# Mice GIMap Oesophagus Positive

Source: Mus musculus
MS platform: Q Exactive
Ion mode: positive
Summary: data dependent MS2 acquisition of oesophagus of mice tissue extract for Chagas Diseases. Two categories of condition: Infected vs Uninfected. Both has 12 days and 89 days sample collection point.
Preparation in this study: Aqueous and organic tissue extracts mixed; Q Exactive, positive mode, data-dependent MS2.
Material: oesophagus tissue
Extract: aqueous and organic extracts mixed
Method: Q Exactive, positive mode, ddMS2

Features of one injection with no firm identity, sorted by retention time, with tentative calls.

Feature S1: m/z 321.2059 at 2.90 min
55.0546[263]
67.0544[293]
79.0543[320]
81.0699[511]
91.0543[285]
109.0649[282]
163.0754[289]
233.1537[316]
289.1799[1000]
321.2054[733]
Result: A weak lead: FA 18:5;O2 methyl ester, C19H28O4, [M+H]+.
Assigned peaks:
  55.0546 C4H7+
  67.0544 C5H7+
  79.0543 C6H7+
  81.0699 C6H9+
  91.0543 C7H7+
  109.0649 C7H9O+
  163.0754 C10H11O2+
  233.1537 C15H21O2+ (loss of C4H8O2)
  289.1799 C18H25O3+ (loss of CH4O)
  321.2054 C19H29O4+ (precursor)

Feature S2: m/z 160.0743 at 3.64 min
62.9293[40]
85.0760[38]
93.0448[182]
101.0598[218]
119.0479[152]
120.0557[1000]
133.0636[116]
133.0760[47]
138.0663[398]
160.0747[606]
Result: Losses from the precursor: HCN to 133.0636. Small ions: 120.0557 C6H6N3+, 101.0598 C5H9O2+, 93.0448 C5H5N2+. No confident formula. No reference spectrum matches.

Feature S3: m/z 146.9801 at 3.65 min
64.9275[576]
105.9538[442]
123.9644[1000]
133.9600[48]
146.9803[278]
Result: Reads as inorganic or metal-containing ion.

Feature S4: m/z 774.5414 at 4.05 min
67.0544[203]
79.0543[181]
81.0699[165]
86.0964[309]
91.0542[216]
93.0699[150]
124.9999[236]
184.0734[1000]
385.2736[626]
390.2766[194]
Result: The ion is C45H77NO7P+. Class: Glycerophospholipids. A better scan would help confirm this.
Assigned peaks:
  67.0544 C5H7+
  79.0543 C6H7+
  81.0699 C6H9+
  86.0964 C5H12N+
  91.0542 C7H7+
  93.0699 C7H9+
  124.9999 C2H6O4P+
  184.0734 C5H15NO4P+
  385.2736 C25H37O3+
  390.2766 C20H41NO4P+

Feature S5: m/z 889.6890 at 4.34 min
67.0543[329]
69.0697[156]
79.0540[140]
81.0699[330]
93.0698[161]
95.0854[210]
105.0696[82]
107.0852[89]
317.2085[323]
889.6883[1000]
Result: Small ions: 107.0852 C8H11+, 105.0696 C8H9+, 95.0854 C7H11+, 93.0698 C7H9+, 81.0699 C6H9+, 79.0540 C6H7+, 69.0697 C5H9+, 67.0543 C5H7+. No confident formula. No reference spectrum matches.

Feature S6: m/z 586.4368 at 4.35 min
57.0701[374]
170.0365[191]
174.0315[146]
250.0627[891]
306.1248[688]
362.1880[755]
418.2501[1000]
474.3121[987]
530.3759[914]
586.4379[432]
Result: Ion C36H61NO3P+, likely [M+H]+ of C36H60NO3P; structure open. Class: Benzene and substituted derivatives.
Assigned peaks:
  57.0701 C4H9+
  174.0315 C6H9NO3P+
  250.0627 C12H13NO3P+
  306.1248 C16H21NO3P+
  362.1880 C20H29NO3P+
  418.2501 C24H37NO3P+
  474.3121 C28H45NO3P+
  530.3759 C32H53NO3P+ (loss of C4H8)
  586.4379 C36H61NO3P+ (precursor)
Candidates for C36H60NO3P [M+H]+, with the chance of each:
  CCCCN(CCCC)P(=O)(Oc1ccc(C(C)(C)C)cc1C(C)(C)C)Oc1ccc(C(C)(C)C)cc1C(C)(C)C (in silico): 0.11
  CC(C)(C)c1cc(C(C)(C)C)c(OP(N)(=O)Oc2c(C(C)(C)C)cc(C(C)(C)C)cc2C(C)(C)C)c(C(C)(C)C)c1 (in silico): 0.03
  something else: 0.86

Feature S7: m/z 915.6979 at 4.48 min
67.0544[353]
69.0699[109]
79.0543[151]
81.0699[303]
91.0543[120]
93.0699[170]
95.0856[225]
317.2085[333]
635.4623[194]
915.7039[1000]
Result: Small ions: 95.0856 C7H11+, 93.0699 C7H9+, 91.0543 C7H7+, 81.0699 C6H9+, 79.0543 C6H7+, 69.0699 C5H9+, 67.0544 C5H7+. No confident formula. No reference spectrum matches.

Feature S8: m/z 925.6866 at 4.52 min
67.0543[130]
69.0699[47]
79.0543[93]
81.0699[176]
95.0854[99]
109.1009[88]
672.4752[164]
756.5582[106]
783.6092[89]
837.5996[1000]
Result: Tentative composition C55H98KO8+.
Assigned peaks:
  67.0543 C5H7+
  69.0699 C5H9+
  79.0543 C6H7+
  81.0699 C6H9+
  95.0854 C7H11+
  109.1009 C8H13+
  783.6092 C44H88KO8+
  837.5996 C50H86KO7+ (loss of C5H12O)

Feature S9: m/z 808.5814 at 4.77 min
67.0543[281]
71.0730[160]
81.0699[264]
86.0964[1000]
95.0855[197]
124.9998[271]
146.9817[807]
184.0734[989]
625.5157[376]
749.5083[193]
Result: Tentative composition C44H84NNaO8P+.
Assigned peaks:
  67.0543 C5H7+
  81.0699 C6H9+
  86.0964 C5H12N+
  95.0855 C7H11+
  146.9817 C2H5NaO4P+
  749.5083 C41H75NaO8P+ (loss of C3H9N)

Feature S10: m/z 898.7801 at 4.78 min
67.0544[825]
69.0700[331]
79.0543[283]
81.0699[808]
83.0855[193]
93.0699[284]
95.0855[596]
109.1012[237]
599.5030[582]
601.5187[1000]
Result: Tentative composition C55H105NNaO6+. Another ion of the same compound would help confirm this.
Assigned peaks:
  67.0544 C5H7+
  69.0700 C5H9+
  79.0543 C6H7+
  81.0699 C6H9+
  83.0855 C6H11+
  93.0699 C7H9+
  95.0855 C7H11+
  109.1012 C8H13+
  599.5030 C37H68NaO4+

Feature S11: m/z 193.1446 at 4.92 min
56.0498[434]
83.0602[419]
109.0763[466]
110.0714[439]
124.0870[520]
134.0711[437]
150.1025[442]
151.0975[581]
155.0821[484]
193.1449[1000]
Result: Tentative composition C10H17N4+.
Assigned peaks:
  56.0498 C3H6N+
  83.0602 C4H7N2+
  109.0763 C6H9N2+ (loss of C4H8N2)
  110.0714 C5H8N3+ (loss of C5H9N)
  124.0870 C6H10N3+ (loss of C4H7N)
  134.0711 C7H8N3+ (loss of C3H9N)
  150.1025 C8H12N3+ (loss of C2H5N)
  151.0975 C7H11N4+ (loss of C3H6)
  193.1449 C10H17N4+ (precursor)

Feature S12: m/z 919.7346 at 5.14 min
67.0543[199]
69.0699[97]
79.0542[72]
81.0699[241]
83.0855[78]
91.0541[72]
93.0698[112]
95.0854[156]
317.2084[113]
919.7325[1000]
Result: Tentative composition C57H100NaO7+.
Assigned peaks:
  67.0543 C5H7+
  69.0699 C5H9+
  79.0542 C6H7+
  81.0699 C6H9+
  83.0855 C6H11+
  91.0541 C7H7+
  93.0698 C7H9+
  95.0854 C7H11+
  317.2084 C18H30NaO3+
  919.7325 C57H100NaO7+ (precursor)

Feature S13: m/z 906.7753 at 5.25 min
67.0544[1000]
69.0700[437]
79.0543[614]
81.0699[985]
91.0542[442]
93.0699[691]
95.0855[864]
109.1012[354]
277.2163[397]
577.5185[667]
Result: Tentative composition C55H104NO8+.
Assigned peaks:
  67.0544 C5H7+
  69.0700 C5H9+
  79.0543 C6H7+
  81.0699 C6H9+
  91.0542 C7H7+
  93.0699 C7H9+
  95.0855 C7H11+
  109.1012 C8H13+
  277.2163 C18H29O2+
  577.5185 C37H69O4+

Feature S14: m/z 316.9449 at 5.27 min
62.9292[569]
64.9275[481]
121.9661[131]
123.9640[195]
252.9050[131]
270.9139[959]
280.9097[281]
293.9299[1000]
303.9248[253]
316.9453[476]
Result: Reads as inorganic or metal-containing ion.

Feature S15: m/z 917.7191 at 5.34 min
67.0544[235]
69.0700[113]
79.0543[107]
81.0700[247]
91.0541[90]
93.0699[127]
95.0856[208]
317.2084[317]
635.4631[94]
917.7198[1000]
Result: Tentative composition C57H98NaO7+.
Assigned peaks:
  67.0544 C5H7+
  69.0700 C5H9+
  79.0543 C6H7+
  81.0700 C6H9+
  91.0541 C7H7+
  93.0699 C7H9+
  95.0856 C7H11+
  317.2084 C18H30NaO3+
  635.4631 C39H64NaO5+
  917.7198 C57H98NaO7+ (precursor)

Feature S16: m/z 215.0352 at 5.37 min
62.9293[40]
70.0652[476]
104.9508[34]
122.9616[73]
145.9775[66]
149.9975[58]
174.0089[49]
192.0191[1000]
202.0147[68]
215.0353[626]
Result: Probably not a sample metabolite as such: iron adduct ion, FeC6H13N3O2+.

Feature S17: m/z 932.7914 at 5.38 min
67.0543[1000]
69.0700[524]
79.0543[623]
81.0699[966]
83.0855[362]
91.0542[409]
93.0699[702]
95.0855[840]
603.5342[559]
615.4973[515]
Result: Tentative composition C57H106NO8+.
Assigned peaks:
  67.0543 C5H7+
  69.0700 C5H9+
  79.0543 C6H7+
  81.0699 C6H9+
  83.0855 C6H11+
  91.0542 C7H7+
  93.0699 C7H9+
  95.0855 C7H11+
  603.5342 C39H71O4+
  615.4973 C39H67O5+

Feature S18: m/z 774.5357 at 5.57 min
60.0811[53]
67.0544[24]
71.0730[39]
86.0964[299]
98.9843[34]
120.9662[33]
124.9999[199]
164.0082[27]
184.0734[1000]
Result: Small ions: 86.0964 C5H12N+, 60.0811 C3H10N+. No confident formula. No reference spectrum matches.

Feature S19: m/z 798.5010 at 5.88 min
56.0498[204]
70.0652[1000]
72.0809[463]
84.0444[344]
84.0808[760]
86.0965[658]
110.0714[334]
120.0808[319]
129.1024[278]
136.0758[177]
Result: Small ions: 136.0758 C8H10NO+, 129.1024 C6H13N2O+, 120.0808 C8H10N+, 110.0714 C5H8N3+, 86.0965 C5H12N+, 84.0808 C5H10N+, 84.0444 C4H6NO+, 72.0809 C4H10N+, 70.0652 C4H8N+, 56.0498 C3H6N+. No confident formula. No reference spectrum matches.

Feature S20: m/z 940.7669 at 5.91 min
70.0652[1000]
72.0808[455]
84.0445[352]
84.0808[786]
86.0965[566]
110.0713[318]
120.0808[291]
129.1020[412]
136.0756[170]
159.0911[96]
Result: Small ions: 159.0911 C10H11N2+, 136.0756 C8H10NO+, 129.1020 C6H13N2O+, 120.0808 C8H10N+, 110.0713 C5H8N3+, 86.0965 C5H12N+, 84.0808 C5H10N+, 84.0445 C4H6NO+, 72.0808 C4H10N+, 70.0652 C4H8N+. No confident formula. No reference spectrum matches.

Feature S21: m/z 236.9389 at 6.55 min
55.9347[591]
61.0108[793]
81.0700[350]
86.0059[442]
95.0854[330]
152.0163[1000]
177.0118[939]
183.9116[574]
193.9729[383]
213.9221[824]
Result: No confident formula. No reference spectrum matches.

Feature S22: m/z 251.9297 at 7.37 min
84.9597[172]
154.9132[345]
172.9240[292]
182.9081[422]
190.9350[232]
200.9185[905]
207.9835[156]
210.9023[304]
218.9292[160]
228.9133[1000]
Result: Reads as inorganic or metal-containing ion.
